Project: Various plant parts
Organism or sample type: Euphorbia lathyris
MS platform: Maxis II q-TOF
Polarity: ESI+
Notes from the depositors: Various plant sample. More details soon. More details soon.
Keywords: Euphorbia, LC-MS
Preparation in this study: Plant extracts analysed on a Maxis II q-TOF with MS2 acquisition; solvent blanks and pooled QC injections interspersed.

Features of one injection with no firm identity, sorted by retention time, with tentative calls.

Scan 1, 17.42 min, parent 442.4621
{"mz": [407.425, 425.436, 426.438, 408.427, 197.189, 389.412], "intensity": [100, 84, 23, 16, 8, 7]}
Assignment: Likely formula C28H56O2 ([M+NH4]+, ion C28H60NO2+).

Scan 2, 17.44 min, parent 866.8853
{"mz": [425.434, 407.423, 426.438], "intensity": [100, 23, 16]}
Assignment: Likely formula C28H56O2 ([2M+NH4]+, ion C56H116NO4+). Class: Fatty Acyls. Another ion of the same compound would help confirm this.
Assigned peaks: 407.423 C28H55O+; 425.434 C28H57O2+

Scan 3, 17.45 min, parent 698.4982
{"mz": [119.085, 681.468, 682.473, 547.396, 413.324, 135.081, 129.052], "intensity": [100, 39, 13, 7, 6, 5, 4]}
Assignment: Likely formula C42H64O7 ([M+NH4]+, ion C42H68NO7+).
Assigned peaks: 119.085 C9H11+; 135.081 C9H11O+; 413.324 C24H45O5+; 547.396 C33H55O6+; 681.468 C42H65O7+ (loss of NH3)
Ranked candidates for C42H64O7 [M+NH4]+: 0.27 CCCCCCCCCCCCCCCCCC(=O)OCC(O)C1OC(c2ccc(C)c(C)c2)OC2COC(c3ccc(C)c(C)c3)OC21; 0.73 not listed

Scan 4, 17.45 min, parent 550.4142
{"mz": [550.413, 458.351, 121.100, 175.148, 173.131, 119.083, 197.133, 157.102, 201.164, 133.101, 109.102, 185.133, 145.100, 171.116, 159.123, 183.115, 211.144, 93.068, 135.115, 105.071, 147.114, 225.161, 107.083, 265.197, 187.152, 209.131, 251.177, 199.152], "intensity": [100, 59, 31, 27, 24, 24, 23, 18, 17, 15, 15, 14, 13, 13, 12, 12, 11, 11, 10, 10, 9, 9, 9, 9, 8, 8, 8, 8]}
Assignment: By mass alone: 173.131 C13H17+, 171.116 C13H15+, 145.100 C11H13+. Formula: undetermined. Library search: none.

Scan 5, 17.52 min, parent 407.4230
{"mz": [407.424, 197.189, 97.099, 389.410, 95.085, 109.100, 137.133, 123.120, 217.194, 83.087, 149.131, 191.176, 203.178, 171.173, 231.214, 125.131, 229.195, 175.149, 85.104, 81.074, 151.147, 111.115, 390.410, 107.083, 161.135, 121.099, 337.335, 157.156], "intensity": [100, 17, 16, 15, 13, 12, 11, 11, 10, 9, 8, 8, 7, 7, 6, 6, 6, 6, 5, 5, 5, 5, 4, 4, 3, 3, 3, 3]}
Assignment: Ion formula probably C28H55O+.

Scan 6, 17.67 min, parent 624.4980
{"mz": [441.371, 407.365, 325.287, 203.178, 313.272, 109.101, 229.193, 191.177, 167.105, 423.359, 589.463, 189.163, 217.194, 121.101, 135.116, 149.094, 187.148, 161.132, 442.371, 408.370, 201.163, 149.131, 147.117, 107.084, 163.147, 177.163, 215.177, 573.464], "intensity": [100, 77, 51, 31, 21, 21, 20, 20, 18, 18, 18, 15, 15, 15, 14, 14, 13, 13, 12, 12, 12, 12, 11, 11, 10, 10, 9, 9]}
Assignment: Likely formula C40H62O4 ([M+NH4]+, ion C40H66NO4+).
Assigned peaks: 107.084 C8H11+; 109.101 C8H13+; 135.116 C10H15+; 147.117 C11H15+; 149.094 C10H13O+; 163.147 C12H19+; 167.105 C10H15O2+; 177.163 C13H21+; 187.148 C14H19+; 189.163 C14H21+; 191.177 C14H23+; 201.163 C15H21+; 203.178 C15H23+; 215.177 C16H23+; 217.194 C16H25+; 229.193 C17H25+; 313.272 C19H37O3+; 325.287 C24H37+; 407.365 C30H47+; 423.359 C30H47O+; 441.371 C30H49O2+

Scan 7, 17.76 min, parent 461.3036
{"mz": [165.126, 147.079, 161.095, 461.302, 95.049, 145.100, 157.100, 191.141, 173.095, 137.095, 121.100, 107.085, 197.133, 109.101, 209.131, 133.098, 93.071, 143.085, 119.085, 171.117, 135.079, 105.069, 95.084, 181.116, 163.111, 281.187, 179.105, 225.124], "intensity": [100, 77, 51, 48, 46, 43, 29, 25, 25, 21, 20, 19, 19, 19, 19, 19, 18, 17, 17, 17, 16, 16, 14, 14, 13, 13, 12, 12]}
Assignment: Candidate ion formulas, none certain: C31H41O3+ (score 0.61, explains 88%). Top candidate: [M+H]+ of C31H40O3. Assuming C31H41O3+: fragment formulas: 281.187 C20H25O+, 209.131 C16H17+, 191.141 C13H19O+, 179.105 C11H15O2+, 173.095 C12H13O+, 171.117 C13H15+, 165.126 C11H17O+, 163.111 C11H15O+, 161.095 C11H13O+, 157.100 C12H13+, 147.079 C10H11O+, 145.100 C11H13+, 143.085 C11H11+, 137.095 C9H13O+, 135.079 C9H11O+, 119.085 C9H11+, 109.101 C8H13+, 107.085 C8H11+, 105.069 C8H9+, 95.084 C7H11+, 95.049 C6H7O+. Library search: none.

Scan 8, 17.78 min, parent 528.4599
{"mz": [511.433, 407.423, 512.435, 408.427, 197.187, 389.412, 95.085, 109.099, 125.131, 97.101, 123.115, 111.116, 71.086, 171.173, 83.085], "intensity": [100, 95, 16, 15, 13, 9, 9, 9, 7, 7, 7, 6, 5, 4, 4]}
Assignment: Precursor loses NH3 to 511.433. By mass alone: 125.131 C9H17+, 111.116 C8H15+, 97.101 C7H13+, 95.085 C7H11+. Formula: undetermined. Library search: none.

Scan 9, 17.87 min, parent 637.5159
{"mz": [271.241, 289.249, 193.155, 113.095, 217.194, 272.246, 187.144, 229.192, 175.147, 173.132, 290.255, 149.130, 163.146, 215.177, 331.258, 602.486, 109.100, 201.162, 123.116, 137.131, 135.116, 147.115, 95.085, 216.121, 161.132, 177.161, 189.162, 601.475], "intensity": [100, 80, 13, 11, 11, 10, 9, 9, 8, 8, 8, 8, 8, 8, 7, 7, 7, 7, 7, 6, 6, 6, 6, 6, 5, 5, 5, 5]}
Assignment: By mass alone: 173.132 C13H17+, 137.131 C10H17+, 135.116 C10H15+, 123.116 C9H15+, 109.100 C8H13+, 95.085 C7H11+. Formula: undetermined. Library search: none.

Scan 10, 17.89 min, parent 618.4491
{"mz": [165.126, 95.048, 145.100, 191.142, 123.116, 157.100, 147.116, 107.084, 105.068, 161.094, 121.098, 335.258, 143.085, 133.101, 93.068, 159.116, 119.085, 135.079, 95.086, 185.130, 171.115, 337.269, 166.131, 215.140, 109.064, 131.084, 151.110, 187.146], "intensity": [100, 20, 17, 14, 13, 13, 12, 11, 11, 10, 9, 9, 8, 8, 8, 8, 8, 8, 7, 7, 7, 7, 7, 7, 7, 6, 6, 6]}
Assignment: Likely formula C40H56O4 ([M+NH4]+, ion C40H60NO4+).
Assigned peaks: 93.068 C7H9+; 95.048 C6H7O+; 107.084 C8H11+; 109.064 C7H9O+; 119.085 C9H11+; 123.116 C9H15+; 131.084 C10H11+; 135.079 C9H11O+; 143.085 C11H11+; 145.100 C11H13+; 147.116 C11H15+; 151.110 C10H15O+; 157.100 C12H13+; 159.116 C12H15+; 161.094 C11H13O+; 165.126 C11H17O+; 171.115 C13H15+; 187.146 C14H19+; 191.142 C13H19O+; 335.258 C21H35O3+

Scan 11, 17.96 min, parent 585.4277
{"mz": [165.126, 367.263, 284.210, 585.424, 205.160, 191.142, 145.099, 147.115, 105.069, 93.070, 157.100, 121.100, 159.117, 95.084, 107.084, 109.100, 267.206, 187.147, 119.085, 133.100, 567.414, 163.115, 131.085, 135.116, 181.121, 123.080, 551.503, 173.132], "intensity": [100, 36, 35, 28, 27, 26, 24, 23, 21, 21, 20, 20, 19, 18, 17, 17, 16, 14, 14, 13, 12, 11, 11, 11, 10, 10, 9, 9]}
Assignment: Ion formula probably C40H57O3+. Class: Prenol lipids.
Assigned peaks: 93.070 C7H9+; 95.084 C7H11+; 105.069 C8H9+; 107.084 C8H11+; 109.100 C8H13+; 119.085 C9H11+; 123.080 C8H11O+; 131.085 C10H11+; 135.116 C10H15+; 145.099 C11H13+; 147.115 C11H15+; 157.100 C12H13+; 165.126 C11H17O+; 173.132 C13H17+; 181.121 C11H17O2+; 187.147 C14H19+; 191.142 C13H19O+; 284.210 C20H28O+•; 367.263 C25H35O2+; 567.414 C40H55O2+ (loss of H2O); 585.424 C40H57O3+ (precursor)

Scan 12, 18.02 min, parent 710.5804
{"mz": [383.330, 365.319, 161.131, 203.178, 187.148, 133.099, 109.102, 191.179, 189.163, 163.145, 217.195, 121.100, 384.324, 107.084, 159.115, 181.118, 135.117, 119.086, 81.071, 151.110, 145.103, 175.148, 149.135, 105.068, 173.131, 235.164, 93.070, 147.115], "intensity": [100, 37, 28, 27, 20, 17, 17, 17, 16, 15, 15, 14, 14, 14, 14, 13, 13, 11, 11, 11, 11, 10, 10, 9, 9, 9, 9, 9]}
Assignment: By mass alone: 119.086 C9H11+, 93.070 C7H9+. Formula: undetermined. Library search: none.

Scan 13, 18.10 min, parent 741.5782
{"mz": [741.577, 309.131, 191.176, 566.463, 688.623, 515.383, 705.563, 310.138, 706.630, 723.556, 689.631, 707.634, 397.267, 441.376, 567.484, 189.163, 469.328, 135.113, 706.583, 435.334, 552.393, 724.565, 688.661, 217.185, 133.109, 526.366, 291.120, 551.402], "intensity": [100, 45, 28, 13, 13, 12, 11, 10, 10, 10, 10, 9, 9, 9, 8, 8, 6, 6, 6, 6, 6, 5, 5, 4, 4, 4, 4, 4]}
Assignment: Formula: undetermined. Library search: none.

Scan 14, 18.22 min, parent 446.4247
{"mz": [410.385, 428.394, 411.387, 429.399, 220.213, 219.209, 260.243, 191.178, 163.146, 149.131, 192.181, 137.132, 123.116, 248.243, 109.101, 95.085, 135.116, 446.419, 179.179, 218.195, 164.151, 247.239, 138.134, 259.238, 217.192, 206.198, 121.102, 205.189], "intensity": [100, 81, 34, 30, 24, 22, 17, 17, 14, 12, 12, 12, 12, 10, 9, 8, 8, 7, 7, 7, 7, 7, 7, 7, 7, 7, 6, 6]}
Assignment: Ion formula probably C30H54NO+. What was isolated is the M+2 isotope of that ion.

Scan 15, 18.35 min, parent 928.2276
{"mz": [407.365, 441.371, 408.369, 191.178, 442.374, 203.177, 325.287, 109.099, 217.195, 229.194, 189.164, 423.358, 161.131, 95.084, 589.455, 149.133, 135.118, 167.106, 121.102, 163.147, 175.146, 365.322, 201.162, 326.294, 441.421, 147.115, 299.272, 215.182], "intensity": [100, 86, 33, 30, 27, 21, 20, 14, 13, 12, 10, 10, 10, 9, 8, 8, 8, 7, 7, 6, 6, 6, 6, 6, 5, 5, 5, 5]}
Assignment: By mass alone: 163.147 C12H19+. Formula: undetermined. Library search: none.

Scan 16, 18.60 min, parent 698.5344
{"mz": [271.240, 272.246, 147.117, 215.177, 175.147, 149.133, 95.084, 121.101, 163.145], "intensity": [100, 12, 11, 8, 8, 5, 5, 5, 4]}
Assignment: Ion formula probably C43H72NO6+.
Assigned peaks: 95.084 C7H11+; 147.117 C11H15+; 175.147 C13H19+; 215.177 C16H23+; 271.240 C20H31+

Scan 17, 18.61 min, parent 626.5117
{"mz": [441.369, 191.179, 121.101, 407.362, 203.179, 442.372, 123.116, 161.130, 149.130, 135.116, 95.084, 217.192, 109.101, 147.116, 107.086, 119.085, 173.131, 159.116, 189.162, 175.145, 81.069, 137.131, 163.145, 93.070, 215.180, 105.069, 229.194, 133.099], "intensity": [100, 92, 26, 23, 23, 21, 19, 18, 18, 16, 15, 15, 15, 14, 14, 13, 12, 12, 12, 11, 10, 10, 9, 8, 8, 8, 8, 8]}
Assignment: Likely formula C40H64O4 ([M+NH4]+, ion C40H68NO4+).
Assigned peaks: 81.069 C6H9+; 93.070 C7H9+; 95.084 C7H11+; 105.069 C8H9+; 107.086 C8H11+; 109.101 C8H13+; 119.085 C9H11+; 123.116 C9H15+; 135.116 C10H15+; 137.131 C10H17+; 147.116 C11H15+; 159.116 C12H15+; 173.131 C13H17+; 189.162 C14H21+; 191.179 C14H23+; 203.179 C15H23+; 229.194 C17H25+; 441.369 C30H49O2+

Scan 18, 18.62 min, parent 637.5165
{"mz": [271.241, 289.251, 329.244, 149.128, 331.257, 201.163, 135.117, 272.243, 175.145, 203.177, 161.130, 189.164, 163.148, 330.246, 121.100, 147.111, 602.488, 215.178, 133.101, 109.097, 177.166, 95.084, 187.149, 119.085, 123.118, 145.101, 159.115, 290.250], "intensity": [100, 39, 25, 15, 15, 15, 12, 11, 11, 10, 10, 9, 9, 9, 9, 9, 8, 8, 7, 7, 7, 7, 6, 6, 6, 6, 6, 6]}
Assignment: By mass alone: 163.148 C12H19+, 147.111 C6H15N2O2+, 145.101 C11H13+, 119.085 C9H11+, 95.084 C7H11+. Formula: undetermined. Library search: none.

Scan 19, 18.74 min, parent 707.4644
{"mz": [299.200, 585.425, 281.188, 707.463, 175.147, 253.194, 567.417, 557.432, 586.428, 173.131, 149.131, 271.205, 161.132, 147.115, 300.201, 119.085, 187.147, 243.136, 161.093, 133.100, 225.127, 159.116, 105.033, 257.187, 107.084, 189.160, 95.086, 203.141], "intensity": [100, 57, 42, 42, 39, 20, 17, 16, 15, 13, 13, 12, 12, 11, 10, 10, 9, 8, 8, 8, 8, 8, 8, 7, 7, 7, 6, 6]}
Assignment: By mass alone: 173.131 C13H17+, 159.116 C12H15+, 119.085 C9H11+, 107.084 C8H11+. Formula: undetermined. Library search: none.
